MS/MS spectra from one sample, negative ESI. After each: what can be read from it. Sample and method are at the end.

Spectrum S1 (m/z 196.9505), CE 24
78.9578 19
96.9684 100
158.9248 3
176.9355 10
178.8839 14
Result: Reads as inorganic or metal-containing ion. The spectrum may be mixed. It comes off at 1.0 min.

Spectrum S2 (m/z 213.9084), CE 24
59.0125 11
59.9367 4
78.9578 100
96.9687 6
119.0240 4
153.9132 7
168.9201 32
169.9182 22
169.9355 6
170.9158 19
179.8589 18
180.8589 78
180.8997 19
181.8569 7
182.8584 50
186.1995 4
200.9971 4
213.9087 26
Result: Reads as inorganic or metal-containing ion. It comes off at 1.0 min.

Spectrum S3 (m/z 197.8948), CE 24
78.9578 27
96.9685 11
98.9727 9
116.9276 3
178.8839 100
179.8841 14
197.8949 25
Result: Reads as inorganic or metal-containing ion. It comes off at 1.0 min.

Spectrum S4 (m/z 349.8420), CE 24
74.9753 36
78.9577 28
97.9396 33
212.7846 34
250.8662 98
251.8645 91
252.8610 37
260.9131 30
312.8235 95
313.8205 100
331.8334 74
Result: Reads as inorganic or metal-containing ion. It comes off at 1.0 min.

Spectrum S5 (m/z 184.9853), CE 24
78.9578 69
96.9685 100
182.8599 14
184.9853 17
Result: Reads as inorganic or metal-containing ion. It comes off at 1.0 min.

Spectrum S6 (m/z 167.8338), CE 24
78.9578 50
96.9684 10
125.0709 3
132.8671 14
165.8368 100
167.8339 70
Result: Reads as inorganic or metal-containing ion. It comes off at 1.0 min.

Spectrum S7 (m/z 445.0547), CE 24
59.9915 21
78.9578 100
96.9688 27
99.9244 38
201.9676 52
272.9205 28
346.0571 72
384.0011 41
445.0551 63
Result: The ion is C11H19N4O11P2-. It comes off at 0.9 min.

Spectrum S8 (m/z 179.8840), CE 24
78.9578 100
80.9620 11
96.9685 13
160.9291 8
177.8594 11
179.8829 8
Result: Reads as inorganic or metal-containing ion. It comes off at 1.0 min.

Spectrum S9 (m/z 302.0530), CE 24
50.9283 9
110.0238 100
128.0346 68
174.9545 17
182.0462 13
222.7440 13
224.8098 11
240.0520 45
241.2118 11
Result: The ion is C11H12NO9-. A better scan would help confirm this. It comes off at 0.8 min.

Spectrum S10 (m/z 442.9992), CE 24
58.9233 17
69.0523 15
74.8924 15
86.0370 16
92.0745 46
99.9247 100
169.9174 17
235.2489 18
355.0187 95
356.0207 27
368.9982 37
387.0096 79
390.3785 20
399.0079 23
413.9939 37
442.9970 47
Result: Losses from the precursor: CO2 to 399.0079, C2H2O3 to 368.9982. It comes off at 0.9 min.

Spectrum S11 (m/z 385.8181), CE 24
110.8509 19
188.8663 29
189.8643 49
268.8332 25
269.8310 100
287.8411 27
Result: Reads as inorganic or metal-containing ion. It comes off at 1.0 min.

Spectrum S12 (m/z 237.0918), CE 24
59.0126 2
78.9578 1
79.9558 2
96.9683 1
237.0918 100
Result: The ion is C8H17N2O4S-. A better scan would help confirm this. It comes off at 1.0 min.

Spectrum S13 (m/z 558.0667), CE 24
78.9577 16
96.9684 18
202.8258 8
211.0003 12
346.0566 100 C10H13N5O7P-
558.0644 22 C15H22N5O14P2- (precursor)
Result: C15H22N5O14P2-; most likely C15H23N5O14P2 as [M-H]-. No structure assigned. Likely class: Purine nucleotides. It comes off at 0.9 min.
Possible structures for C15H23N5O14P2 [M-H]- (probability): Adenosine 5'-diphosphoribose, Nc1ncnc2c1ncn2C1OC(COP(=O)(O)OP(=O)(O)OCC2OC(O)C(O)C2O)C(O)C1O, p=19%; ribofuranosyl-ADP, Nc1ncnc2c1ncn2C1OC(COP(=O)(O)OP(=O)(O)OC2OC(CO)C(O)C2O)C(O)C1O, p=3%; 1-(5-phospho-ribosyl)-5'-AMP, N=c1c2ncn(C3OC(COP(=O)(O)O)C(O)C3O)c2ncn1C1OC(COP(=O)(O)O)C(O)C1O, p=3%; other, p=75%

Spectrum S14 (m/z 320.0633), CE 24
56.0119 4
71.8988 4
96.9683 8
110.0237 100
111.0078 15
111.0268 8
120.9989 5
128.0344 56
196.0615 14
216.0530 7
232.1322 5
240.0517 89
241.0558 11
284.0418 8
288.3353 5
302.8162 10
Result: Tentative composition C11H14NO10-. This ion alone may not settle the call. It comes off at 1.0 min.

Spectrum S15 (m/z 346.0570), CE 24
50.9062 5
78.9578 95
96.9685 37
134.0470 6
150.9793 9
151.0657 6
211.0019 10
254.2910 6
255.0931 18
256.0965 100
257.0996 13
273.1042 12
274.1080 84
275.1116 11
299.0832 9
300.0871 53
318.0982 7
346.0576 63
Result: The ion is C10H13N5O7P-. Some main peaks are unassigned, so the spectrum may be mixed. It comes off at 0.9 min.

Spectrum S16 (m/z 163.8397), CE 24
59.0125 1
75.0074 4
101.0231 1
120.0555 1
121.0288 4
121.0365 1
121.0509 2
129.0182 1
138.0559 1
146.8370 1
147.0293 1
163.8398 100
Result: Unknown. It comes off at 1.0 min.

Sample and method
Organism: Homo sapiens
Acquired on: Thermo Q Exactive Orbitrap
Material: cultured cells
Strain: mobilized peripheral blood CD34+ cells
Run details: chromatography: Reversed phase; ACQUITY UPLC HSS T3 (150 x 2.1mm,1.8um); group: mPB-CD34+
Title: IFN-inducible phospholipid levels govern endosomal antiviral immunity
